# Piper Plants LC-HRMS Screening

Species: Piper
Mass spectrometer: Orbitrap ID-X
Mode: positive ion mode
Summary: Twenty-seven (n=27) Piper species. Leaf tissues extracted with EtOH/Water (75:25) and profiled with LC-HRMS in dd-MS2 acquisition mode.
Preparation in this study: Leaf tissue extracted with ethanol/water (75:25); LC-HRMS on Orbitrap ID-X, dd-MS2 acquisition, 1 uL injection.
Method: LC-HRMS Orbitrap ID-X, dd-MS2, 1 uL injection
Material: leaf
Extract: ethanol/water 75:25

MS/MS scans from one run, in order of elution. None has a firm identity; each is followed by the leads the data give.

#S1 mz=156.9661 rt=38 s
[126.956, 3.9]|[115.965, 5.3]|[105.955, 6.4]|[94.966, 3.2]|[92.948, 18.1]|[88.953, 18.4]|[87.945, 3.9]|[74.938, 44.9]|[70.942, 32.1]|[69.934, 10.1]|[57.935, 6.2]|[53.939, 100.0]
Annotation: Likely inorganic or metal-containing ion.

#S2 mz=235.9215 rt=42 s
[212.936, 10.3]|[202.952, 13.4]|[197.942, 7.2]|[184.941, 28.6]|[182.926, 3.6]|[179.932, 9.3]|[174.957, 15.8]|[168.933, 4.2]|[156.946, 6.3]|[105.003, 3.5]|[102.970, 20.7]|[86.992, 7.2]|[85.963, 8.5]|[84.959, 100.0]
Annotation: Likely inorganic or metal-containing ion.

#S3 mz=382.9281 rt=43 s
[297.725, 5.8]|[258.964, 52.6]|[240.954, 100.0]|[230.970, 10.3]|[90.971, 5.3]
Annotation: Likely inorganic or metal-containing ion.

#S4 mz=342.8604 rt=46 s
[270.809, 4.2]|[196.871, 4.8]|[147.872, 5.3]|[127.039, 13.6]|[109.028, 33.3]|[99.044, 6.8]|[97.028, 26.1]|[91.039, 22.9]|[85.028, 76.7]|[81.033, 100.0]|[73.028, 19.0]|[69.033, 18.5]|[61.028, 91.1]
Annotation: By mass alone: 127.039 C6H7O3+, 109.028 C6H5O2+, 99.044 C5H7O2+, 97.028 C5H5O2+, 91.039 C3H7O3+, 85.028 C4H5O2+, 81.033 C5H5O+, 73.028 C3H5O2+, 69.033 C4H5O+, 61.028 C2H5O2+. Formula: undetermined. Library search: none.

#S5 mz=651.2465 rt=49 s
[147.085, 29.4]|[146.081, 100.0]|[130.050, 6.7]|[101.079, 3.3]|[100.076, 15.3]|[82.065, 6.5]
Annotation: By mass alone: 146.081 C6H12NO3+, 130.050 C5H8NO3+, 100.076 C5H10NO+, 82.065 C5H8N+. Formula: undetermined. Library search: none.

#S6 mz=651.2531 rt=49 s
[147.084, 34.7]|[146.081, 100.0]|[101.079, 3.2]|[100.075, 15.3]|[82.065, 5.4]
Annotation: By mass alone: 146.081 C6H12NO3+, 100.075 C5H10NO+, 82.065 C5H8N+. Formula: undetermined. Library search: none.

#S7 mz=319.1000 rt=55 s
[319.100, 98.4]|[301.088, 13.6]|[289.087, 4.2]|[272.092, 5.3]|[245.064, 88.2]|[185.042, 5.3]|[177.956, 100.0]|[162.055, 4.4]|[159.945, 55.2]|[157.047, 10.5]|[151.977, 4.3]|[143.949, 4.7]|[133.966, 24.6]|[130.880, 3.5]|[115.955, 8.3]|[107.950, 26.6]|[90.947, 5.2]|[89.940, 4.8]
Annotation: Ion formula C11H20NaO9+; adduct and structure open. Another ion of the same compound would help confirm this.

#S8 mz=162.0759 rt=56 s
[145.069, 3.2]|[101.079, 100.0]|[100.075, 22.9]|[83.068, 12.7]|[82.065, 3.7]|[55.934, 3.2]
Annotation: Likely formula C6H11NO4 ([M+H]+, ion C6H12NO4+). Some main peaks are unassigned, so the spectrum may be mixed.

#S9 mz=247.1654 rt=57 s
[162.076, 26.4] C6H12NO4+|[100.075, 15.2] C5H10NO+|[97.028, 4.7] C5H5O2+|[86.096, 100.0] C5H12N+|[84.080, 10.0] C5H10N+|[72.080, 11.3] C4H10N+|[69.033, 9.0] C4H5O+
Annotation: Ion formula probably C11H23N2O4+.

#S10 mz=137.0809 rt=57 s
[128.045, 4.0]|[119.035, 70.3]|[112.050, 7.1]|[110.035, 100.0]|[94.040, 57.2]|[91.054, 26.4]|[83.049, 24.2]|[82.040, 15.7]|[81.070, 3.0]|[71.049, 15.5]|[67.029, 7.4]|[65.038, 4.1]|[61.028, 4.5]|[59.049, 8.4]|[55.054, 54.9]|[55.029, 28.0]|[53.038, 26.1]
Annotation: Ion formula probably C5H13O4+. Some main peaks are unassigned, so the spectrum may be mixed.

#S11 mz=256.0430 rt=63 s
[219.957, 6.1]|[157.013, 36.0] C6H5O5+|[155.081, 22.9]|[145.035, 8.3]|[131.974, 7.0]|[129.054, 10.3] C6H9O3+|[129.018, 32.0] C5H5O4+|[119.018, 7.9]|[117.040, 13.4]|[114.055, 14.9] C5H8NO2+|[113.963, 100.0]|[101.023, 50.4] C4H5O3+|[101.008, 8.4]|[100.024, 7.9]|[90.947, 12.4]|[86.060, 7.0] C4H8NO+|[85.028, 9.0] C4H5O2+|[83.060, 6.5]|[73.028, 41.7] C3H5O2+|[72.937, 17.8]|[71.012, 21.5] C3H3O2+|[57.070, 10.1] C4H9+|[57.033, 51.2] C3H5O+|[55.018, 15.7] C3H3O+
Annotation: Ion formula probably C8H11NNaO7+. Another ion of the same compound would help confirm this.

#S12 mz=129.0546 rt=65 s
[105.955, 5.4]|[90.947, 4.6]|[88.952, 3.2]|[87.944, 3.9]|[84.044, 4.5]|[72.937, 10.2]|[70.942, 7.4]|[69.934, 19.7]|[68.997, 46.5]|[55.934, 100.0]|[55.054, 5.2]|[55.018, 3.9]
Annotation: Likely formula C6H8O3 ([M+H]+, ion C6H9O3+). Some main peaks are unassigned, so the spectrum may be mixed.

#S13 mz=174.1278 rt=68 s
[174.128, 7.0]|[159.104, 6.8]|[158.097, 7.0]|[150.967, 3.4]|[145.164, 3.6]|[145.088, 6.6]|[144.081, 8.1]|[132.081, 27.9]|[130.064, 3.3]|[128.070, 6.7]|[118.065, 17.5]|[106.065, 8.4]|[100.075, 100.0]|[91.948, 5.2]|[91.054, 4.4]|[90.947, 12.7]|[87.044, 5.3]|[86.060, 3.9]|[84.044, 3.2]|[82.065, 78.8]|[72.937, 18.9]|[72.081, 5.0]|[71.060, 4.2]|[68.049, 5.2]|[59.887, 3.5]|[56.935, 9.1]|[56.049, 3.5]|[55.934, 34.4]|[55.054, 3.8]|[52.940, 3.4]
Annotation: Likely formula C12H15N ([M+H]+, ion C12H16N+). Some main peaks are unassigned, so the spectrum may be mixed.

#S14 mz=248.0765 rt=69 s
[138.055, 51.1] C7H8NO2+|[130.050, 17.8] C5H8NO3+|[124.134, 3.2]|[118.120, 3.0]|[102.055, 16.7] C4H8NO2+|[101.023, 23.1] C4H5O3+|[92.083, 3.1]|[90.947, 4.2]|[86.060, 3.6]|[85.028, 4.0]|[84.044, 100.0] C4H6NO+|[73.028, 11.1] C3H5O2+|[56.049, 10.1] C3H6N+|[55.934, 3.4]|[55.018, 10.9] C3H3O+
Annotation: [M+H]+ of C9H13NO7; best candidate, uncertain: N(2)-Succinylglutamate, O=C(O)CCC(=O)NC(CCC(=O)O)C(=O)O. Likely class: Carboxylic acids and derivatives.
Possible structures for C9H13NO7 [M+H]+ (probability): N(2)-Succinylglutamate, O=C(O)CCC(=O)NC(CCC(=O)O)C(=O)O, p=0.62; something else, p=0.38

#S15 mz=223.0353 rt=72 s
[202.018, 5.9]|[150.019, 12.7] C7H4NO3+|[148.003, 27.1]|[142.014, 14.5] C5H4NO4+|[135.019, 8.6]|[134.024, 10.9] C7H4NO2+|[122.032, 5.3]|[122.024, 27.4] C6H4NO2+|[106.029, 28.0] C6H4NO+|[94.029, 100.0] C5H4NO+|[92.013, 84.5]|[80.049, 9.1]|[80.013, 20.9] C4H2NO+|[79.029, 6.9] C4H3N2+|[78.034, 27.2] C5H4N+|[77.997, 4.9] C4NO+|[71.013, 12.5] C3H3O2+|[66.034, 19.5] C4H4N+|[64.018, 11.1] C4H2N+|[56.049, 5.9]|[55.018, 26.3] C3H3O+|[53.039, 6.0]|[53.002, 17.3] C3HO+
Annotation: Ion formula probably C9H7N2O5+.

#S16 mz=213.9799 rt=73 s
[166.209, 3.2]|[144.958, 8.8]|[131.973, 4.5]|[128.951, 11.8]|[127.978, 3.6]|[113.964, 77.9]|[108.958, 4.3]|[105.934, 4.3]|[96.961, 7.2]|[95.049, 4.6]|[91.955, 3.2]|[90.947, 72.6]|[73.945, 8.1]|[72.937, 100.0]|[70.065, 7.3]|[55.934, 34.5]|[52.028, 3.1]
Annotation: Likely inorganic or metal-containing ion.
